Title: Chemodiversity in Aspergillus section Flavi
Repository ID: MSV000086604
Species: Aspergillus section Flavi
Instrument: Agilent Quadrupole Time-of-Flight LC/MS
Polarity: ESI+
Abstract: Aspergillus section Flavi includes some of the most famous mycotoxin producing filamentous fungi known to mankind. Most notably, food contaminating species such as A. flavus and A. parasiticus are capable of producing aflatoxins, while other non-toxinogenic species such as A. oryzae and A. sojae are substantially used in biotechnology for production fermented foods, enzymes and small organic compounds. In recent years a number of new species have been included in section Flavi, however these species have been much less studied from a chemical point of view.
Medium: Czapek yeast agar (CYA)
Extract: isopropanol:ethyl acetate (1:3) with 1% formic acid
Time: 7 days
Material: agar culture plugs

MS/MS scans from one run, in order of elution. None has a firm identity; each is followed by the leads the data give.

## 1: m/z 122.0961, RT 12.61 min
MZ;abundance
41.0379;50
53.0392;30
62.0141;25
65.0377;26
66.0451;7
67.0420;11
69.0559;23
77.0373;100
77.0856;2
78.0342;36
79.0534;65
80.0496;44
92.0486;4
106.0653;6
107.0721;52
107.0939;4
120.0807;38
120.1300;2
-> C8H12N+; most likely C8H11N as [M+H]+. No structure assigned. Class: Pyridines and derivatives.
Peaks: 41.0379: C3H5+ (C5H7N lost) | 53.0392: C4H5+ (C4H7N lost) | 65.0377: C5H5+ (C3H7N lost) | 78.0342: C5H4N+ (C3H8 lost) | 79.0534: C6H7+ (C2H5N lost) | 80.0496: C5H6N+ (C3H6 lost) | 92.0486: C6H6N+ (C2H6 lost) | 106.0653: C7H8N+ (CH4 lost) | 107.0721: C7H9N+•
Possible structures for C8H11N [M+H]+ (probability): 2,4,6-Trimethylpyridine, Cc1cc(C)nc(C)c1: 16% | 2,3,5-Trimethylpyridine, Cc1cnc(C)c(C)c1: 9% | 2,3,6-trimethylpyridine, Cc1ccc(C)c(C)n1: 9% | 2,4,5-trimethylpyridine, Cc1cc(C)c(C)cn1: 3% | something else: 63%

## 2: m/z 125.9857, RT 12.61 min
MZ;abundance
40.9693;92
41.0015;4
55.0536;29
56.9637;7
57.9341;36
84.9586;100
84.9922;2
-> Reads as inorganic or metal-containing ion. A better scan would help confirm this.

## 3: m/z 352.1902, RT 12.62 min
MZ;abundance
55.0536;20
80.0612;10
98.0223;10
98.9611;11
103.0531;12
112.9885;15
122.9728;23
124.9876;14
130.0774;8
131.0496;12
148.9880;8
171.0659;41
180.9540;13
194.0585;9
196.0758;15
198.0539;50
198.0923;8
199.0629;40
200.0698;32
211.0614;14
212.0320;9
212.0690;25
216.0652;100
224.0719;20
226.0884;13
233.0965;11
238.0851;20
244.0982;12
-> Best ion formula, uncertain: C22H26NO3+.
Peaks: 55.0536: C4H7+ | 103.0531: C8H7+ | 131.0496: C9H7O+ | 194.0585: C13H8NO+ (C9H18O2 lost) | 196.0758: C13H10NO+ (C9H16O2 lost) | 198.0539: C12H8NO2+ (C10H18O lost) | 199.0629: C12H9NO2+• | 200.0698: C12H10NO2+ (C10H16O lost) | 211.0614: C13H9NO2+• | 212.0690: C13H10NO2+ (C9H16O lost) | 216.0652: C12H10NO3+ (C10H16 lost) | 233.0965: C17H13O+ (C5H13NO2 lost) | 238.0851: C15H12NO2+ (C7H14O lost)

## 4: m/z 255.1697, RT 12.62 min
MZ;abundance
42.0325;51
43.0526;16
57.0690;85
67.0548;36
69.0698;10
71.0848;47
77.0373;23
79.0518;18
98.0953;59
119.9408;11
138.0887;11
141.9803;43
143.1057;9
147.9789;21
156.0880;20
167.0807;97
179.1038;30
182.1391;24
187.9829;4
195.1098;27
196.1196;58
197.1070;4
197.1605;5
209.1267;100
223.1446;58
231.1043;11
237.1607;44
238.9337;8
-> Best ion formula, uncertain: C13H23N2O3+.
Peaks: 57.0690: C4H9+ (C9H14N2O3 lost) | 67.0548: C5H7+ (C8H16N2O3 lost) | 69.0698: C5H9+ (C8H14N2O3 lost) | 71.0848: C5H11+ (C8H12N2O3 lost) | 98.0953: C6H12N+ (C7H11NO3 lost) | 143.1057: C8H15O2+ (C5H8N2O lost) | 167.0807: C8H11N2O2+ (C5H12O lost) | 196.1196: C10H16N2O2+• | 209.1267: C11H17N2O2+ (C2H6O lost) | 223.1446: C12H19N2O2+ (CH4O lost)

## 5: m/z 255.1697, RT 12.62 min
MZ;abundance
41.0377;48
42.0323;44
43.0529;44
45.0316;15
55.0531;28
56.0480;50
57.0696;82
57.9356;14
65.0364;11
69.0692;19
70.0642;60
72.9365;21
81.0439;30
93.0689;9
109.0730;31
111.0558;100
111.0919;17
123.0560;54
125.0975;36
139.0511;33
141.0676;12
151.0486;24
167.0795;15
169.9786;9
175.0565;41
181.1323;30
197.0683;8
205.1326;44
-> Best ion formula, uncertain: C13H23N2O3+.

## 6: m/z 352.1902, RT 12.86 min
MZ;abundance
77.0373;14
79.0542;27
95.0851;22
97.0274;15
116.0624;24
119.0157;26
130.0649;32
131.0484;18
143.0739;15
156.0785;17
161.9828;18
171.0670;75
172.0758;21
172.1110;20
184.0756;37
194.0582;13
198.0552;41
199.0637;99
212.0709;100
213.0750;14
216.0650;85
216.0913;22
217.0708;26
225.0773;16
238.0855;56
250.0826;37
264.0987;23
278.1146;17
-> By mass alone: 172.1110 C12H14N+, 130.0649 C9H8N+, 95.0851 C7H11+, 79.0542 C6H7+. Often a marker: 130.0649 (indole methylene); isomers are possible. No confident formula. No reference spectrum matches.

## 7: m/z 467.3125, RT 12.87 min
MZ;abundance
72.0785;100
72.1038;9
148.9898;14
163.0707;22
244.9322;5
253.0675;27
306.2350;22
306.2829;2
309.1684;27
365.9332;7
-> Ion formula C28H44NaO4+; adduct and structure open. Another ion of the same compound would help confirm this. Much of the strong signal is not assigned to this ion.

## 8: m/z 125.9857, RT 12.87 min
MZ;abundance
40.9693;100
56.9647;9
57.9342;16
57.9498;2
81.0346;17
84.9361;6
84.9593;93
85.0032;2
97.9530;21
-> Reads as inorganic or metal-containing ion. A better scan would help confirm this.

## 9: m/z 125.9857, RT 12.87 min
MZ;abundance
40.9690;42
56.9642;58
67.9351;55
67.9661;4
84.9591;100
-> Reads as inorganic or metal-containing ion.

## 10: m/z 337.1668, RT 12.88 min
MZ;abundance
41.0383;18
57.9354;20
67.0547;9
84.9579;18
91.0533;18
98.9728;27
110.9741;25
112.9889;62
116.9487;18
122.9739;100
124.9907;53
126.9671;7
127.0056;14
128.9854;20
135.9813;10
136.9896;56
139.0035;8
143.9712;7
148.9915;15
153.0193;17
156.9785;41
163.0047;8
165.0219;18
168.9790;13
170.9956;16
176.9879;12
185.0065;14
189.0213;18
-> By mass alone: 91.0533 C7H7+, 67.0547 C5H7+, 41.0383 C3H5+. Often a marker: 91.0533 (benzyl or tropylium); isomers are possible. Candidate ion formulas, none certain: C18H26ClN2O2+, score 0.14. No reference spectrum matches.

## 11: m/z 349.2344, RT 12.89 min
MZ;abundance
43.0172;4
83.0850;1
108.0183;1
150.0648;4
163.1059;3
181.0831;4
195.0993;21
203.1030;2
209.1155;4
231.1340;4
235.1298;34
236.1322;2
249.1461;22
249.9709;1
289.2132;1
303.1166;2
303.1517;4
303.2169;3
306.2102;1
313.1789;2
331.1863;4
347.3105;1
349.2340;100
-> Best ion formula, uncertain: C19H34NaO4+. Another ion of the same compound would help confirm this.
Peaks: 43.0172: C2H3O+ | 181.0831: C8H14NaO3+ (C11H20O lost) | 195.0993: C9H16NaO3+ (C10H18O lost) | 203.1030: C11H16NaO2+ (C8H18O2 lost) | 231.1340: C13H20NaO2+ (C6H14O2 lost) | 235.1298: C12H20NaO3+ (C7H14O lost) | 249.1461: C13H22NaO3+ (C6H12O lost) | 349.2340: C19H34NaO4+ precursor

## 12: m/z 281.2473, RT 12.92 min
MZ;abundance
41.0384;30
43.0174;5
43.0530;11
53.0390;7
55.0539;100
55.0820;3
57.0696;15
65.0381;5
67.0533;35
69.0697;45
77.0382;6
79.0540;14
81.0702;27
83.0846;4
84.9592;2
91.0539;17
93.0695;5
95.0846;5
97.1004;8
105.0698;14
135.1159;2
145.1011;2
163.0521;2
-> Tentatively the lipid FA 18:2 (C18H32O2, [M+H]+).
Peaks: 41.0384: C3H5+ | 43.0174: C2H3O+ | 53.0390: C4H5+ | 55.0539: C4H7+ | 57.0696: C4H9+ | 65.0381: C5H5+ | 67.0533: C5H7+ | 69.0697: C5H9+ | 77.0382: C6H5+ | 79.0540: C6H7+ | 81.0702: C6H9+ | 83.0846: C6H11+ (C12H22O2 lost) | 91.0539: C7H7+ (C11H26O2 lost) | 93.0695: C7H9+ (C11H24O2 lost) | 95.0846: C7H11+ (C11H22O2 lost) | 97.1004: C7H13+ (C11H20O2 lost) | 105.0698: C8H9+ (C10H24O2 lost)

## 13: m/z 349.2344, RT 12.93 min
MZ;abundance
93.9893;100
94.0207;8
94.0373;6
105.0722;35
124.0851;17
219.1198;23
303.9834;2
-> Best ion formula, uncertain: C19H34NaO4+. Another ion of the same compound would help confirm this. Much of the strong signal is not assigned to this ion.

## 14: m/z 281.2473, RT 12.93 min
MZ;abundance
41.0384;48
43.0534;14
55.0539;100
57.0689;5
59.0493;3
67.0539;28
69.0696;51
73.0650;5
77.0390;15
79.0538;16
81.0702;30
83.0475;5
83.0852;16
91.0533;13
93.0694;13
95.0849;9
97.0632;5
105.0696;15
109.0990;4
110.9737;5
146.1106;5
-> Tentatively the lipid FA 18:2 (C18H32O2, [M+H]+).
Peaks: 41.0384: C3H5+ | 43.0534: C3H7+ | 55.0539: C4H7+ | 57.0689: C4H9+ | 67.0539: C5H7+ | 69.0696: C5H9+ | 73.0650: C4H9O+ | 77.0390: C6H5+ | 79.0538: C6H7+ | 81.0702: C6H9+ | 83.0852: C6H11+ (C12H22O2 lost) | 91.0533: C7H7+ (C11H26O2 lost) | 93.0694: C7H9+ (C11H24O2 lost) | 95.0849: C7H11+ (C11H22O2 lost) | 105.0696: C8H9+ (C10H24O2 lost)

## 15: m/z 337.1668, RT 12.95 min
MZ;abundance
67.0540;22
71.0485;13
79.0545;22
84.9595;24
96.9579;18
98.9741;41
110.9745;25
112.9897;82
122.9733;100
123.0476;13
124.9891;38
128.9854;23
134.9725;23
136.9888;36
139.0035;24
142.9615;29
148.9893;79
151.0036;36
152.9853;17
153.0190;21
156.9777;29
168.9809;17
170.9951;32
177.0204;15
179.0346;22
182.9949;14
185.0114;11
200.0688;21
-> By mass alone: 79.0545 C6H7+, 67.0540 C5H7+. No confident formula. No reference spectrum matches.

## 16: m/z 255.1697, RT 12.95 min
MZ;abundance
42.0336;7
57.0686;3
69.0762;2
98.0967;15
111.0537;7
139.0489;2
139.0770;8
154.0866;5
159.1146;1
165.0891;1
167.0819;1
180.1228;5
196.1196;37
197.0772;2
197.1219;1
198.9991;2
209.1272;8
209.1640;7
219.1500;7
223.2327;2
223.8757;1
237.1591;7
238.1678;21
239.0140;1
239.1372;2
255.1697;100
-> C13H23N2O3+; most likely C13H22N2O3 as [M+H]+. No structure assigned. Class: Diazines.
Peaks: 42.0336: C2H4N+ | 98.0967: C6H12N+ (C7H11NO3 lost) | 139.0489: C6H7N2O2+ (C7H16O lost) | 154.0866: C8H12NO2+ (C5H11NO lost) | 196.1196: C10H16N2O2+• | 209.1272: C11H17N2O2+ (C2H6O lost) | 209.1640: C12H21N2O+ (CH2O2 lost) | 237.1591: C13H21N2O2+ (H2O lost) | 238.1678: C13H22N2O2+• | 239.1372: C12H19N2O3+ (CH4 lost) | 255.1697: C13H23N2O3+ precursor

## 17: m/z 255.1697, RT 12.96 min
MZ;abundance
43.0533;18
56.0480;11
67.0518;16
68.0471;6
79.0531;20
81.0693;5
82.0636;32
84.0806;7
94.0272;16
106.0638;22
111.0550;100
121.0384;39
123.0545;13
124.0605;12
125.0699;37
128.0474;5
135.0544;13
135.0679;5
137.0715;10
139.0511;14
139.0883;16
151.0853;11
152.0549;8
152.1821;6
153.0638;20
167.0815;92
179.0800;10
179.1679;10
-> C13H23N2O3+; most likely C13H22N2O3 as [M+H]+. No structure assigned.
Peaks: 43.0533: C3H7+ | 79.0531: C6H7+ (C7H16N2O3 lost) | 81.0693: C6H9+ (C7H14N2O3 lost) | 84.0806: C5H10N+ (C8H13NO3 lost) | 111.0550: C5H7N2O+ (C8H16O2 lost) | 121.0384: C6H5N2O+ (C7H18O2 lost) | 123.0545: C6H7N2O+ (C7H16O2 lost) | 125.0699: C6H9N2O+ (C7H14O2 lost) | 135.0544: C7H7N2O+ (C6H16O2 lost) | 137.0715: C7H9N2O+ (C6H14O2 lost) | 151.0853: C8H11N2O+ (C5H12O2 lost) | 167.0815: C8H11N2O2+ (C5H12O lost)

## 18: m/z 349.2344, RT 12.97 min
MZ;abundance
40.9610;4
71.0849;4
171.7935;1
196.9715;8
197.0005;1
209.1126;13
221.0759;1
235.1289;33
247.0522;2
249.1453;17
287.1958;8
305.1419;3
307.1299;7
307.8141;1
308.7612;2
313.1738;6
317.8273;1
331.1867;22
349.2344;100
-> Best ion formula, uncertain: C19H34NaO4+. Another ion of the same compound would help confirm this.
Peaks: 71.0849: C5H11+ | 235.1289: C12H20NaO3+ (C7H14O lost) | 249.1453: C13H22NaO3+ (C6H12O lost) | 287.1958: C17H28NaO2+ (C2H6O2 lost) | 349.2344: C19H34NaO4+ precursor

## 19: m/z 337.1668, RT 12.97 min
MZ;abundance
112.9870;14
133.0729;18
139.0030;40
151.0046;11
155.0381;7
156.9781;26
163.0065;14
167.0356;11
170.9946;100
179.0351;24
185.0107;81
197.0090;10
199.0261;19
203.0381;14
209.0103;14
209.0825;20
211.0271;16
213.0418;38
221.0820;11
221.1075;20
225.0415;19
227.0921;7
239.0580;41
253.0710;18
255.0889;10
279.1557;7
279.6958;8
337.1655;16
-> Candidate ion formulas, none certain: C18H26ClN2O2+, score 0.17. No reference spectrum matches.
